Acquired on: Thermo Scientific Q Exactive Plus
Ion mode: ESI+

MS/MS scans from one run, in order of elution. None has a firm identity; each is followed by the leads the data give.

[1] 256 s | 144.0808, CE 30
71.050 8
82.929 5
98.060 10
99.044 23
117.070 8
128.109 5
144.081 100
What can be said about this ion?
Ion formula C10H10N+; adduct and structure open. A better scan would help confirm this.

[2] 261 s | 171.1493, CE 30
55.055 7 C4H7+
69.070 13 C5H9+
72.045 75 C3H6NO+ (C6H13N lost)
83.086 21 C6H11+ (C3H8N2O lost)
89.071 96 C3H9N2O+ (C6H10 lost)
148.977 10
171.149 100 precursor
Which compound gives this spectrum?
Likely formula C9H18N2O ([M+H]+, ion C9H19N2O+). Confidence 0.89.
Structure candidates for C9H18N2O [M+H]+, most likely first: 3-Cyclohexyl-1,1-dimethylurea, CN(C)C(=O)NC1CCCCC1 (28%); none of these (72%)

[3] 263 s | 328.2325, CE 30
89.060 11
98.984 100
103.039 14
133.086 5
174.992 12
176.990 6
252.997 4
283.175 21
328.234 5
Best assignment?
Best ion formula, uncertain: C14H34NO7+. This spectrum alone may not be enough to confirm it. Much of the strong signal is not assigned to this ion.

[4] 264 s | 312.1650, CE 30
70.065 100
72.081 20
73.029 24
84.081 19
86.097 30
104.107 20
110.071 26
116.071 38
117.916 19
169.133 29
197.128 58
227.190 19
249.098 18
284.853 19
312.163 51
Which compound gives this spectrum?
By mass alone: 169.133 C9H17N2O+, 116.071 C5H10NO2+, 110.071 C5H8N3+, 104.107 C5H14NO+, 86.097 C5H12N+, 84.081 C5H10N+, 73.029 C3H5O2+, 72.081 C4H10N+, 70.065 C4H8N+. No confident formula. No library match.

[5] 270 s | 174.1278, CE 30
58.946 1
81.043 1
86.006 2
87.044 3
88.022 2
106.064 1 C7H8N+ (C5H8 lost)
114.033 1
118.065 7 C8H8N+ (C4H8 lost)
128.016 2
130.032 1
132.081 20 C9H10N+ (C3H6 lost)
144.080 2 C10H10N+ (C2H6 lost)
145.089 2
146.061 1
159.105 5 C11H13N+•
174.128 100 precursor
Annotation?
[M+H]+ of C12H15N; best candidate, uncertain: 2,2,4-Trimethyl-1,2-dihydroquinoline, CC1=CC(C)(C)Nc2ccccc21. Confidence 0.64.
Structure candidates for C12H15N [M+H]+, most likely first: 2,2,4-Trimethyl-1,2-dihydroquinoline, CC1=CC(C)(C)Nc2ccccc21 (64%); none of these (36%)

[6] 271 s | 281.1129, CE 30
70.029 25 C3H4NO+
70.065 5 C4H8N+
74.024 11 C2H4NO2+
84.081 5 C5H10N+
86.096 4 C5H12N+
88.039 8 C3H6NO2+
120.081 100 C8H10N+
166.086 45 C9H12NO2+
175.086 4 C10H11N2O+
189.102 4 C11H13N2O+ (C2H4O4 lost)
200.071 9 C12H10NO2+ (CH7NO3 lost)
221.091 7 C11H13N2O3+ (C2H4O2 lost)
235.108 39 C12H15N2O3+ (CH2O2 lost)
246.076 5 C13H12NO4+ (H2O + NH3 lost)
281.112 21 precursor
Which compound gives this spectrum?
[M+H]+ of C13H16N2O5; best candidate, uncertain: beta-aspartyl-phenylalanine, NC(CC(=O)NC(Cc1ccccc1)C(=O)O)C(=O)O. Confidence 0.60.
Structure candidates for C13H16N2O5 [M+H]+, most likely first: beta-aspartyl-phenylalanine, NC(CC(=O)NC(Cc1ccccc1)C(=O)O)C(=O)O (60%); Asp-Phe, NC(CC(=O)O)C(=O)NC(Cc1ccccc1)C(=O)O (5%); none of these (35%)

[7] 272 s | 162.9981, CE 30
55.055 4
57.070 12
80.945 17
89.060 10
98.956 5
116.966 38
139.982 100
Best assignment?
Likely inorganic or metal-containing ion. Confidence 0.80. The spectrum may be mixed.

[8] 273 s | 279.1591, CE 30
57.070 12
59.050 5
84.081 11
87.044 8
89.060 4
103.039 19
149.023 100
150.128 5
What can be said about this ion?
By mass alone: 103.039 C4H7O3+, 87.044 C4H7O2+, 84.081 C5H10N+, 57.070 C4H9+. No confident formula. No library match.

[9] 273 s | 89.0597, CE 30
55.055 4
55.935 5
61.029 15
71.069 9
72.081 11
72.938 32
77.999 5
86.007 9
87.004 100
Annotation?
Ion formula C4H9O2+; adduct and structure open. A better scan would help confirm this. Much of the strong signal is not assigned to this ion. The spectrum may be mixed.

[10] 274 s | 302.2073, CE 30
69.070 7 C5H9+
70.066 6 C4H8N+
72.081 27 C4H10N+
83.086 6 C6H11+
84.081 8 C5H10N+
86.097 100 C5H12N+
89.060 5
102.091 4 C5H12NO+
140.070 5 C7H10NO2+
185.165 22 C10H21N2O+
189.124 5 C8H17N2O3+
199.180 21 C11H23N2O+
213.160 16 C11H21N2O2+ (C3H7NO2 lost)
227.176 10 C12H23N2O2+ (C2H5NO2 lost)
269.022 4
284.141 4
285.181 8 C14H25N2O4+ (NH3 lost)
Best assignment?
[M+H]+ of C14H27N3O4; a weak lead is Ile-Val-Ala, CCC(C)C(N)C(=O)NC(C(=O)NC(C)C(=O)O)C(C)C or something close to it. Confidence 0.50.
Structure candidates for C14H27N3O4 [M+H]+, most likely first: Ile-Val-Ala, CCC(C)C(N)C(=O)NC(C(=O)NC(C)C(=O)O)C(C)C (24%); Val-Ile-Ala, CCC(C)C(NC(=O)C(N)C(C)C)C(=O)NC(C)C(=O)O (4%); Leu-Val-Ala, CC(C)CC(N)C(=O)NC(C(=O)NC(C)C(=O)O)C(C)C (3%); none of these (69%)

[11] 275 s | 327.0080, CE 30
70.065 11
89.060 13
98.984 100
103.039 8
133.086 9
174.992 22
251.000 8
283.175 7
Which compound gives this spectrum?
By mass alone: 103.039 C4H7O3+, 89.060 C4H9O2+, 70.065 C4H8N+. No confident formula. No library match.

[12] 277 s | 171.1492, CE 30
55.055 7 C4H7+
69.070 14 C5H9+
72.045 65 C3H6NO+ (C6H13N lost)
83.086 19 C6H11+ (C3H8N2O lost)
89.071 89 C3H9N2O+ (C6H10 lost)
148.977 8
171.149 100 precursor
What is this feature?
Likely formula C9H18N2O ([M+H]+, ion C9H19N2O+). Confidence 0.89.
Structure candidates for C9H18N2O [M+H]+, most likely first: 3-Cyclohexyl-1,1-dimethylurea, CN(C)C(=O)NC1CCCCC1 (28%); none of these (72%)

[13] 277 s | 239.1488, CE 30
89.060 100 C4H9O2+ from *CCOCCO
127.050 5
133.086 34
151.096 4 C6H15O4+ from *OCCOCCOCCO
239.149 6 precursor
Best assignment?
[M+H]+ of C10H22O6, probably pentaethylene glycol, OCCOCCOCCOCCOCCO. Class: Organooxygen compounds. Confidence 0.88.
Structure candidates for C10H22O6 [M+H]+, most likely first: pentaethylene glycol, OCCOCCOCCOCCOCCO (88%); none of these (12%)

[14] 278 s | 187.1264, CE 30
55.055 4 C4H7+
55.935 6
83.086 22 C6H11+
88.021 100 C3H6NS+ (C6H13N lost)
100.075 28
105.048 4 C3H9N2S+ (C6H10 lost)
114.091 27
118.065 13
123.945 5
127.123 4 C7H15N2+ (C2H4S lost)
142.067 4
144.080 10
146.060 51
146.961 5
163.941 4
181.951 4
187.126 42 precursor
What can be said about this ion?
[M+H]+ of C9H18N2S; best candidate, uncertain: 3-cyclohexyl-1,1-dimethylthiourea, CN(C)C(=S)NC1CCCCC1. A better scan would help confirm this. Confidence 0.53.
Structure candidates for C9H18N2S [M+H]+, most likely first: 3-cyclohexyl-1,1-dimethylthiourea, CN(C)C(=S)NC1CCCCC1 (53%); none of these (47%)

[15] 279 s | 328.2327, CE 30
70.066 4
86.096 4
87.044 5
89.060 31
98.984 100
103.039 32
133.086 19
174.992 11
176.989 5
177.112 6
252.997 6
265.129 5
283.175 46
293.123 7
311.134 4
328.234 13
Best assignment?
Losses from the precursor: C2H7N to 283.175. By mass alone: 103.039 C4H7O3+, 89.060 C4H9O2+, 87.044 C4H7O2+. No confident formula. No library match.
